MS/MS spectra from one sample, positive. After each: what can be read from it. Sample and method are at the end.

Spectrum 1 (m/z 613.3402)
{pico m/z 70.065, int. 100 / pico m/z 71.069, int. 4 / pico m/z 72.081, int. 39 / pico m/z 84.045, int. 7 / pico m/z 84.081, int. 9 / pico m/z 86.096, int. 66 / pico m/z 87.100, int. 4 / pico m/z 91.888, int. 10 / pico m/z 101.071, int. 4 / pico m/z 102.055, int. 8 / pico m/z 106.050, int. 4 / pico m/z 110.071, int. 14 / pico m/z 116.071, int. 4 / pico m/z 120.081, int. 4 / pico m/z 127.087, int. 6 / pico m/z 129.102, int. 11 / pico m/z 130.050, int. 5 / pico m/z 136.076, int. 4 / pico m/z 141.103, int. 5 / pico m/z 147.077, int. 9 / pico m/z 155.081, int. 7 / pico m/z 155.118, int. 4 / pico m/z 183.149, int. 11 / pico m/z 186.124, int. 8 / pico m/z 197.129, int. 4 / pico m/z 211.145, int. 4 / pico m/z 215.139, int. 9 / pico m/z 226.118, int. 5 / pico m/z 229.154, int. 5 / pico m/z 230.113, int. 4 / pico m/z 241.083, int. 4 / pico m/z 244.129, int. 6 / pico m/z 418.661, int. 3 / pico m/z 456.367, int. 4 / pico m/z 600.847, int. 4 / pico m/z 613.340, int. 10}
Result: Small ions: 155.081 C7H11N2O2+, 147.077 C5H11N2O3+, 141.103 C7H13N2O+, 129.102 C6H13N2O+, 127.087 C6H11N2O+, 110.071 C5H8N3+, 102.055 C4H8NO2+, 86.096 C5H12N+, 84.081 C5H10N+, 84.045 C4H6NO+, 72.081 C4H10N+, 70.065 C4H8N+. Possible markers: 86.096 (leucine or isoleucine immonium), 70.065 (proline immonium). No formula scored well. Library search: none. It comes off at 2.8 min.

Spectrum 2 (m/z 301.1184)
{pico m/z 70.066, int. 6 C4H8N+ / pico m/z 86.096, int. 4 / pico m/z 127.040, int. 1 / pico m/z 143.118, int. 4 / pico m/z 185.071, int. 6 C11H9N2O+ (loss of C5H8O3) / pico m/z 211.087, int. 13 C13H11N2O+ (loss of C3H6O3) / pico m/z 212.090, int. 2 / pico m/z 213.066, int. 2 / pico m/z 222.079, int. 1 / pico m/z 223.087, int. 1 / pico m/z 235.086, int. 4 / pico m/z 236.093, int. 1 / pico m/z 237.102, int. 1 / pico m/z 239.081, int. 13 C14H11N2O2+ (loss of C2H6O2) / pico m/z 240.085, int. 2 / pico m/z 247.086, int. 6 C16H11N2O+ (loss of 3 H2O) / pico m/z 265.097, int. 4 C16H13N2O2+ (loss of 2 H2O) / pico m/z 283.108, int. 100 C16H15N2O3+ (loss of H2O) / pico m/z 284.111, int. 19 / pico m/z 285.113, int. 1 / pico m/z 301.118, int. 10 precursor}
Result: Tentatively 3,4,5-trihydroxy-1-(9H-pyrido[3,4-b]indol-1-yl)pentan-1-one, O=C(CC(O)C(O)CO)c1nccc2c1[nH]c1ccccc12 (C16H16N2O4, [M+H]+). Estimated probability 0.62. It comes off at 2.5 min.
Chance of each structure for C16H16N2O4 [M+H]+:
- 62% 3,4,5-trihydroxy-1-(9H-pyrido[3,4-b]indol-1-yl)pentan-1-one, O=C(CC(O)C(O)CO)c1nccc2c1[nH]c1ccccc12
- 3% 3,4,5-trihydroxy-2-(9H-pyrido[3,4-b]indol-1-yl)pentanal, O=CC(c1nccc2c1[nH]c1ccccc12)C(O)C(O)CO
- 35% something else

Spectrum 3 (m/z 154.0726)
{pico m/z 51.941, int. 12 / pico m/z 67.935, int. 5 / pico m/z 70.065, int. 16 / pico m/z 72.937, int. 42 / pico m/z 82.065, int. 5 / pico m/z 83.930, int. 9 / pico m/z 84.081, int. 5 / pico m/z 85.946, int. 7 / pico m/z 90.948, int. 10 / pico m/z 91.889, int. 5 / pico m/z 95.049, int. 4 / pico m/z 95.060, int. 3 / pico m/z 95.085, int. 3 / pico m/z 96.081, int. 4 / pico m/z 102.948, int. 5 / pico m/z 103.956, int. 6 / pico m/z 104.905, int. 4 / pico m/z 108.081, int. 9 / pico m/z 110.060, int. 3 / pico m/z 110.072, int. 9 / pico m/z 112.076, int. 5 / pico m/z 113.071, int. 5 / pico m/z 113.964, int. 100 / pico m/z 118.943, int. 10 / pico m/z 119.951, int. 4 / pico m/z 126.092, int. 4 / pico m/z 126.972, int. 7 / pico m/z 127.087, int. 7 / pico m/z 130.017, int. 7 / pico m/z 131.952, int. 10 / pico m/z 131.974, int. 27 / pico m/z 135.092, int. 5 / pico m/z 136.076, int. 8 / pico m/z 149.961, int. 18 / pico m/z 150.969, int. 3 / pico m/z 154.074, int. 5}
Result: Tentative composition C5H8N5O+. This ion alone may not settle the call. Some main peaks are unassigned, so the spectrum may be mixed. It comes off at 1.6 min.

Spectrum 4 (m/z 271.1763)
{pico m/z 55.055, int. 4 C4H7+ / pico m/z 69.070, int. 3 C5H9+ / pico m/z 69.963, int. 3 / pico m/z 70.065, int. 44 C4H8N+ / pico m/z 72.081, int. 10 C4H10N+ (loss of C8H13N3O3) / pico m/z 84.960, int. 4 / pico m/z 86.096, int. 51 C5H12N+ (loss of C7H11N3O3) / pico m/z 94.877, int. 3 / pico m/z 95.061, int. 3 C5H7N2+ (loss of C7H16N2O3) / pico m/z 98.060, int. 6 C5H8NO+ (loss of C7H15N3O2) / pico m/z 103.068, int. 3 / pico m/z 105.070, int. 65 C8H9+ (loss of C4H14N4O3) / pico m/z 106.073, int. 6 / pico m/z 112.087, int. 22 C5H10N3+ (loss of C7H13NO3) / pico m/z 115.860, int. 3 / pico m/z 121.077, int. 3 / pico m/z 122.839, int. 3 / pico m/z 126.055, int. 8 C6H8NO2+ (loss of C6H15N3O) / pico m/z 127.087, int. 4 C6H11N2O+ (loss of C6H12N2O2) / pico m/z 127.134, int. 4 / pico m/z 129.103, int. 5 C6H13N2O+ (loss of C6H10N2O2) / pico m/z 132.102, int. 5 C6H14NO2+ (loss of C6H9N3O) / pico m/z 135.003, int. 4 / pico m/z 140.082, int. 4 C6H10N3O+ (loss of C6H13NO2) / pico m/z 175.119, int. 7 C6H15N4O2+ (loss of C6H8O) / pico m/z 186.124, int. 8 C8H16N3O2+ (loss of C4H7NO) / pico m/z 192.911, int. 4 / pico m/z 207.113, int. 6 C11H15N2O2+ (loss of CH8N2O) / pico m/z 211.145, int. 3 C11H19N2O2+ (loss of CH4N2O) / pico m/z 220.906, int. 5 / pico m/z 225.123, int. 7 C11H17N2O3+ (loss of CH6N2) / pico m/z 225.171, int. 7 C11H21N4O+ (loss of CH2O2) / pico m/z 228.170, int. 8 C11H22N3O2+ (loss of HNCO) / pico m/z 248.902, int. 4 / pico m/z 271.176, int. 100 precursor}
Result: Ion C12H23N4O3+, likely [M+H]+ of C12H22N4O3; structure open. Estimated probability 0.82. It comes off at 1.4 min.

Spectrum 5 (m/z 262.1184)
{pico m/z 70.065, int. 88 C4H8N+ (loss of C9H8N2O3) / pico m/z 72.081, int. 11 C4H10N+ (loss of C9H6N2O3) / pico m/z 84.045, int. 24 C4H6NO+ (loss of C9H10N2O2) / pico m/z 84.081, int. 12 C5H10N+ (loss of C8H6N2O3) / pico m/z 86.096, int. 80 C5H12N+ (loss of C8H4N2O3) / pico m/z 87.100, int. 6 / pico m/z 91.054, int. 17 C7H7+ (loss of C6H9N3O3) / pico m/z 109.076, int. 10 C6H9N2+ (loss of C7H7NO3) / pico m/z 110.072, int. 8 C5H8N3+ (loss of C8H8O3) / pico m/z 120.081, int. 5 C8H10N+ (loss of C5H6N2O3) / pico m/z 126.055, int. 9 C6H8NO2+ (loss of C7H8N2O) / pico m/z 127.039, int. 18 C6H7O3+ (loss of C7H9N3) / pico m/z 129.103, int. 12 / pico m/z 130.065, int. 16 C9H8N+ (loss of C4H8N2O3) / pico m/z 132.102, int. 16 / pico m/z 136.076, int. 4 / pico m/z 136.100, int. 60 C8H12N2+• / pico m/z 137.108, int. 64 C8H13N2+ (loss of C5H3NO3) / pico m/z 147.113, int. 10 / pico m/z 149.107, int. 6 C9H13N2+ (loss of C4H3NO3) / pico m/z 150.059, int. 10 / pico m/z 157.076, int. 9 C10H9N2+ (loss of C3H7NO3) / pico m/z 157.134, int. 36 / pico m/z 158.060, int. 5 C10H8NO+ (loss of C3H8N2O2) / pico m/z 167.082, int. 6 C8H11N2O2+ (loss of C5H5NO) / pico m/z 175.087, int. 26 C10H11N2O+ (loss of C3H5NO2) / pico m/z 196.061, int. 5 / pico m/z 197.129, int. 35 / pico m/z 198.133, int. 12 / pico m/z 203.082, int. 61 C11H11N2O2+ (loss of C2H5NO) / pico m/z 204.086, int. 7 / pico m/z 226.155, int. 4 / pico m/z 243.135, int. 7 / pico m/z 244.166, int. 11 / pico m/z 245.092, int. 100 C13H13N2O3+ (loss of NH3) / pico m/z 246.096, int. 14}
Result: Composition C13H16N3O3+; not identified further. This scan alone may not settle the call. Estimated probability 0.96. It comes off at 1.3 min.

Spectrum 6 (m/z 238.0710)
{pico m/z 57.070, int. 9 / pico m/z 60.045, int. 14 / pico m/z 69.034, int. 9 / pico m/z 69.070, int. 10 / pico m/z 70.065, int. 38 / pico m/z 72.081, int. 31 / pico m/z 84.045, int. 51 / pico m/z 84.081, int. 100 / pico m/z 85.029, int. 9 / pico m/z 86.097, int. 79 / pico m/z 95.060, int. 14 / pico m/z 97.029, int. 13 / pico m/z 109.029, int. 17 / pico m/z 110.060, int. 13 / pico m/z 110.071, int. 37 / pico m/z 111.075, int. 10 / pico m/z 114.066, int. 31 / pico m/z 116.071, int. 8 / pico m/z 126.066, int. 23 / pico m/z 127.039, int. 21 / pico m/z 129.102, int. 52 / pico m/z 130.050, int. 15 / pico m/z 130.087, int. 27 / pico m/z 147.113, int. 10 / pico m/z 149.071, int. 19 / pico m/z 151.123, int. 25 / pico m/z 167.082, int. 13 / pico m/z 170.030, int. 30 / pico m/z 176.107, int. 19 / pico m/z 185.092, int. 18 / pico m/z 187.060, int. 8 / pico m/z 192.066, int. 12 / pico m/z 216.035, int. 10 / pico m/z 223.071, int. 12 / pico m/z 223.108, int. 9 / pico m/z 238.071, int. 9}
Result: Tentative composition C11H12NO5+. Possibly formed in the source. It comes off at 0.3 min.

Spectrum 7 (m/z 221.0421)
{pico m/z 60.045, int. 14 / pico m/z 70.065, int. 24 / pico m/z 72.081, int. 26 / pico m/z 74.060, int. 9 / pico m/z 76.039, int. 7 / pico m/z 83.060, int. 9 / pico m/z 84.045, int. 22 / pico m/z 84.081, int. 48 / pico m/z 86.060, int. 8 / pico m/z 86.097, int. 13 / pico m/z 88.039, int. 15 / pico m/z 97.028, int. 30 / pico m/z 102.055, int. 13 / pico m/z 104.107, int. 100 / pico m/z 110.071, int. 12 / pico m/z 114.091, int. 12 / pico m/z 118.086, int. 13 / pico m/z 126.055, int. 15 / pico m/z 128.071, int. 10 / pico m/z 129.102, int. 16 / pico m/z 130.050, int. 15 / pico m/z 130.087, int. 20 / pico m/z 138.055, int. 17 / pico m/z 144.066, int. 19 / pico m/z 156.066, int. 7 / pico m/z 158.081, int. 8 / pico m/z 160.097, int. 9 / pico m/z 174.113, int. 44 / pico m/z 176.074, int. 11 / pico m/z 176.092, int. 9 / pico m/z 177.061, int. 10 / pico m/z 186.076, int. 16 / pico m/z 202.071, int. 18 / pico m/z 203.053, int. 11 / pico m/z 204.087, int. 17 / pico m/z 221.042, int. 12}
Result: Small ions: 144.066 C6H10NO3+, 130.050 C5H8NO3+, 110.071 C5H8N3+, 102.055 C4H8NO2+, 97.028 C5H5O2+, 88.039 C3H6NO2+, 86.060 C4H8NO+, 84.045 C4H6NO+, 83.060 C4H7N2+, 76.039 C2H6NO2+, 74.060 C3H8NO+, 72.081 C4H10N+, 70.065 C4H8N+, 60.045 C2H6NO+. Possible markers: 84.045 (glutamate or glutamine fragment), 70.065 (proline immonium). No formula scored well. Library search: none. It comes off at 0.3 min.

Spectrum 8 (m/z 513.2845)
{pico m/z 69.070, int. 3 / pico m/z 70.065, int. 100 C4H8N+ / pico m/z 71.069, int. 4 / pico m/z 72.081, int. 23 C4H10N+ / pico m/z 74.060, int. 4 / pico m/z 84.045, int. 8 C4H6NO+ / pico m/z 84.081, int. 13 C5H10N+ / pico m/z 86.096, int. 46 C5H12N+ / pico m/z 87.100, int. 3 / pico m/z 91.890, int. 3 / pico m/z 102.055, int. 3 / pico m/z 110.071, int. 47 C5H8N3+ / pico m/z 115.087, int. 3 / pico m/z 116.071, int. 3 / pico m/z 120.081, int. 6 C8H10N+ / pico m/z 127.087, int. 3 / pico m/z 129.102, int. 14 C6H13N2O+ / pico m/z 136.076, int. 5 C8H10NO+ / pico m/z 155.082, int. 3 / pico m/z 166.061, int. 40 C7H8N3O2+ / pico m/z 167.065, int. 4 / pico m/z 169.134, int. 3 / pico m/z 178.134, int. 9 C10H16N3+ / pico m/z 183.150, int. 4 C10H19N2O+ / pico m/z 187.108, int. 4 / pico m/z 197.129, int. 4 / pico m/z 203.104, int. 3 / pico m/z 223.155, int. 11 C11H19N4O+ / pico m/z 229.155, int. 3 / pico m/z 234.124, int. 24 C12H16N3O2+ / pico m/z 235.128, int. 3 / pico m/z 244.129, int. 5 C10H18N3O4+ / pico m/z 251.150, int. 45 C12H19N4O2+ / pico m/z 252.154, int. 7 / pico m/z 263.139, int. 39 C14H19N2O3+ / pico m/z 264.142, int. 7}
Result: Tentatively Angiotensin I/II (5-8), CCC(C)C(N)C(=O)NC(Cc1cnc[nH]1)C(=O)N1CCCC1C(=O)NC(Cc1ccccc1)C(=O)O or a related isomer (C26H36N6O5, [M+H]+). Class: Polypeptides. Estimated probability 0.50. It comes off at 2.4 min.
Chance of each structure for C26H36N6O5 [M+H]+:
- 50% Angiotensin I/II (5-8), CCC(C)C(N)C(=O)NC(Cc1cnc[nH]1)C(=O)N1CCCC1C(=O)NC(Cc1ccccc1)C(=O)O
- 5% CC(C)CC(N)C(=O)NC(Cc1cnc[nH]1)C(=O)N1CCCC1C(=O)NC(Cc1ccccc1)C(=O)O (in silico)
- 45% something else

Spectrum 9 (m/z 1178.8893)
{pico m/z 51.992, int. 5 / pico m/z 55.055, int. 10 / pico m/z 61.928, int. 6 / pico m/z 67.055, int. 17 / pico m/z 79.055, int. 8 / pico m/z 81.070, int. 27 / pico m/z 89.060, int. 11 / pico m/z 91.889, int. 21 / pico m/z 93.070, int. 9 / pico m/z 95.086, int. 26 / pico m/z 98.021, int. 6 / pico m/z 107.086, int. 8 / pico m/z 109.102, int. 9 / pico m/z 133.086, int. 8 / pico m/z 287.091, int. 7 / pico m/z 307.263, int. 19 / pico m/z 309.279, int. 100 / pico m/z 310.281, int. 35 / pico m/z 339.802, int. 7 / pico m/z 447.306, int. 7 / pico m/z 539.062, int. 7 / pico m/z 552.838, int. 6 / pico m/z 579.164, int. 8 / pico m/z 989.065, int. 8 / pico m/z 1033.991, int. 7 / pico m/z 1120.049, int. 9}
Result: Small ions: 133.086 C6H13O3+, 109.102 C8H13+, 107.086 C8H11+, 95.086 C7H11+, 93.070 C7H9+, 89.060 C4H9O2+, 81.070 C6H9+, 79.055 C6H7+, 67.055 C5H7+, 55.055 C4H7+. No formula scored well. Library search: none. It comes off at 7.9 min.

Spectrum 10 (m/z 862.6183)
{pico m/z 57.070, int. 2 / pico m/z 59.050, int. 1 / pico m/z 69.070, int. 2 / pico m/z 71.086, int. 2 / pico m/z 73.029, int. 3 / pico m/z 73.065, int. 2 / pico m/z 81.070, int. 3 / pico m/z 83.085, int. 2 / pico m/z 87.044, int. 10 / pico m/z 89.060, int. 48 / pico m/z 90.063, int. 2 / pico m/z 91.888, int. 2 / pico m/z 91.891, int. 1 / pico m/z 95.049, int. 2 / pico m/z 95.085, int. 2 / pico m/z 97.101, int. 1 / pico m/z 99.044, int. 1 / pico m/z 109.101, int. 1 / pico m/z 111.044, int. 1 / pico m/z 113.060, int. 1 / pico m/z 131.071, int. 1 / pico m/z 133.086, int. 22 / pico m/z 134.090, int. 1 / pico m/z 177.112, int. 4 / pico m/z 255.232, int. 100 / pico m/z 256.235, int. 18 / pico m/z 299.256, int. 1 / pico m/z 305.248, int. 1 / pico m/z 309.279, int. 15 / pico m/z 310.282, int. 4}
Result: Small ions: 133.086 C6H13O3+, 89.060 C4H9O2+, 87.044 C4H7O2+. Possible markers: 133.086 (polyethylene glycol unit), 89.060 (polyethylene glycol unit). No formula scored well. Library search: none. It comes off at 6.2 min.

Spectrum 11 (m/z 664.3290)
{pico m/z 56.050, int. 19 C3H6N+ / pico m/z 70.065, int. 100 C4H8N+ / pico m/z 72.081, int. 27 C4H10N+ / pico m/z 84.044, int. 18 C4H6NO+ / pico m/z 84.081, int. 15 C5H10N+ / pico m/z 86.096, int. 47 C5H12N+ / pico m/z 91.889, int. 18 / pico m/z 101.071, int. 6 C4H9N2O+ / pico m/z 104.053, int. 7 / pico m/z 110.071, int. 17 C5H8N3+ / pico m/z 115.087, int. 6 C5H11N2O+ / pico m/z 120.081, int. 11 C8H10N+ / pico m/z 126.055, int. 5 C6H8NO2+ / pico m/z 129.102, int. 22 C6H13N2O+ / pico m/z 130.050, int. 5 C5H8NO3+ / pico m/z 133.061, int. 5 C4H9N2O3+ / pico m/z 136.076, int. 10 C8H10NO+ / pico m/z 143.118, int. 8 C7H15N2O+ / pico m/z 147.077, int. 12 C5H11N2O3+ / pico m/z 169.134, int. 7 C9H17N2O+ / pico m/z 181.098, int. 6 / pico m/z 183.150, int. 11 C10H19N2O+ / pico m/z 191.082, int. 9 C10H11N2O2+ / pico m/z 193.891, int. 7 / pico m/z 197.056, int. 6 C8H9N2O4+ / pico m/z 197.129, int. 5 C10H17N2O2+ / pico m/z 201.123, int. 5 C9H17N2O3+ / pico m/z 203.103, int. 6 C8H15N2O4+ / pico m/z 211.144, int. 8 C11H19N2O2+ / pico m/z 216.232, int. 5 C13H30NO+ / pico m/z 222.892, int. 6 / pico m/z 229.155, int. 11 C11H21N2O3+ / pico m/z 244.129, int. 21 / pico m/z 261.122, int. 6 / pico m/z 289.342, int. 5 / pico m/z 414.910, int. 5}
Result: Ion C28H47N7NaO10+, likely [M+Na]+ of C28H47N7O10; structure open. This ion alone may not settle the call. Estimated probability 0.84. It comes off at 2.5 min.

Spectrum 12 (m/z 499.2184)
{pico m/z 51.931, int. 5 / pico m/z 70.065, int. 39 C4H8N+ / pico m/z 84.081, int. 16 C5H10N+ / pico m/z 86.096, int. 36 C5H12N+ / pico m/z 105.109, int. 8 / pico m/z 129.102, int. 13 C6H13N2O+ / pico m/z 130.050, int. 11 C5H8NO3+ / pico m/z 147.077, int. 42 C5H11N2O3+ / pico m/z 227.102, int. 12 C10H15N2O4+ / pico m/z 233.258, int. 9 / pico m/z 244.129, int. 100 C10H18N3O4+ / pico m/z 245.132, int. 12 / pico m/z 268.974, int. 8 / pico m/z 278.110, int. 23 / pico m/z 322.138, int. 20 C13H21N3NaO5+ (loss of C7H15NO2S) / pico m/z 328.283, int. 9 / pico m/z 371.057, int. 9 / pico m/z 391.195, int. 12 C17H28N4NaO5+ (loss of C3H8O2S) / pico m/z 435.221, int. 31 C19H32N4NaO6+ (loss of CH4OS) / pico m/z 456.062, int. 8 / pico m/z 460.202, int. 11 / pico m/z 490.034, int. 9 / pico m/z 499.216, int. 17 precursor}
Result: Tentative composition C20H36N4NaO7S+. This ion alone may not settle the call. Estimated probability 0.73. It comes off at 1.8 min.

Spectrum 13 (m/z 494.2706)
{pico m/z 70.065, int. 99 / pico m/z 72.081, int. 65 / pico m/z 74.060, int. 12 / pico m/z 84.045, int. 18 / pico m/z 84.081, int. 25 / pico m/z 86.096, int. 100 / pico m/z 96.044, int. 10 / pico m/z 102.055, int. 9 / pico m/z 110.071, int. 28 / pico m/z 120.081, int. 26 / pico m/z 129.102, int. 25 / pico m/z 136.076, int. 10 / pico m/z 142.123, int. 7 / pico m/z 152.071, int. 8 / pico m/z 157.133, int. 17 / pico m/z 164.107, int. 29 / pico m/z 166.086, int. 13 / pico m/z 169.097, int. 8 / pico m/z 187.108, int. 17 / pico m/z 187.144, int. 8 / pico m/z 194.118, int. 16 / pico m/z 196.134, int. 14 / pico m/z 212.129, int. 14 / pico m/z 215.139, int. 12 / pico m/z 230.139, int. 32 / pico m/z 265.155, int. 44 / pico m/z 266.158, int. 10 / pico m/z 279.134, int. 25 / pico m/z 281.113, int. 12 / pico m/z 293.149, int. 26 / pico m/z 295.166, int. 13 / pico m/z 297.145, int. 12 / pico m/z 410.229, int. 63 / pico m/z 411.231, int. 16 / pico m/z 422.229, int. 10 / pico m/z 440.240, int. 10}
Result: Losses from the precursor: 3 H2O to 440.240. Small ions: 169.097 C8H13N2O2+, 166.086 C9H12NO2+, 164.107 C10H14NO+, 157.133 C8H17N2O+, 152.071 C8H10NO2+, 142.123 C8H16NO+, 136.076 C8H10NO+, 129.102 C6H13N2O+, 120.081 C8H10N+, 110.071 C5H8N3+, 102.055 C4H8NO2+, 96.044 C5H6NO+, 86.096 C5H12N+, 84.081 C5H10N+, 84.045 C4H6NO+, 74.060 C3H8NO+, 72.081 C4H10N+, 70.065 C4H8N+. Possible markers: 120.081 (phenylalanine immonium), 110.071 (histidine immonium), 86.096 (leucine or isoleucine immonium). Ranked ion formulas (unconfirmed): C21H40N3O10+ 0.36. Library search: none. It comes off at 2.2 min.

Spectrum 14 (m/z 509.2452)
{pico m/z 70.065, int. 24 C4H8N+ / pico m/z 72.081, int. 16 C4H10N+ / pico m/z 81.034, int. 22 C5H5O+ / pico m/z 84.044, int. 32 C4H6NO+ / pico m/z 84.081, int. 31 C5H10N+ / pico m/z 86.096, int. 70 C5H12N+ / pico m/z 96.044, int. 19 C5H6NO+ / pico m/z 110.071, int. 20 C5H8N3+ / pico m/z 126.055, int. 12 C6H8NO2+ / pico m/z 129.102, int. 32 C6H13N2O+ / pico m/z 130.050, int. 18 C5H8NO3+ / pico m/z 131.118, int. 20 C6H15N2O+ / pico m/z 147.076, int. 18 C5H11N2O3+ / pico m/z 152.057, int. 14 / pico m/z 164.107, int. 59 C10H14NO+ / pico m/z 178.123, int. 16 C11H16NO+ / pico m/z 183.077, int. 14 C8H11N2O3+ / pico m/z 194.118, int. 37 C11H16NO2+ / pico m/z 195.113, int. 13 C10H15N2O2+ / pico m/z 196.134, int. 15 C11H18NO2+ / pico m/z 209.129, int. 99 C11H17N2O2+ / pico m/z 212.128, int. 24 C11H18NO3+ / pico m/z 217.082, int. 16 C8H13N2O5+ / pico m/z 221.129, int. 36 C12H17N2O2+ / pico m/z 230.139, int. 50 C11H20NO4+ / pico m/z 239.139, int. 34 C12H19N2O3+ / pico m/z 242.150, int. 19 C11H20N3O3+ / pico m/z 251.139, int. 16 C13H19N2O3+ / pico m/z 254.162, int. 32 / pico m/z 281.150, int. 13 C14H21N2O4+ / pico m/z 292.165, int. 24 / pico m/z 312.119, int. 16 / pico m/z 320.160, int. 58 / pico m/z 332.161, int. 24 C17H22N3O4+ (loss of C3H15NO7) / pico m/z 425.203, int. 100 / pico m/z 455.214, int. 21 C20H31N4O8+ (loss of 3 H2O)}
Result: Ion C20H37N4O11+, likely [M+H]+ of C20H36N4O11; structure open. This scan alone may not settle the call. Estimated probability 0.71. It comes off at 0.4 min.

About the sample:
Source: Lactobacillus reuteri
Instrument: Q Exactive
Study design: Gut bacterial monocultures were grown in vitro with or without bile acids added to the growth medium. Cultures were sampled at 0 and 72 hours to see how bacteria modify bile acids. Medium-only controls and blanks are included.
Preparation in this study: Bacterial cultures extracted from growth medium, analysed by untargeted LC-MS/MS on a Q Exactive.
Material: bacterial culture
Strain: G000016825 | Limosilactobacillus reuteri CF48-3A
Treatment: bile acids added
Time: 72 h
Project: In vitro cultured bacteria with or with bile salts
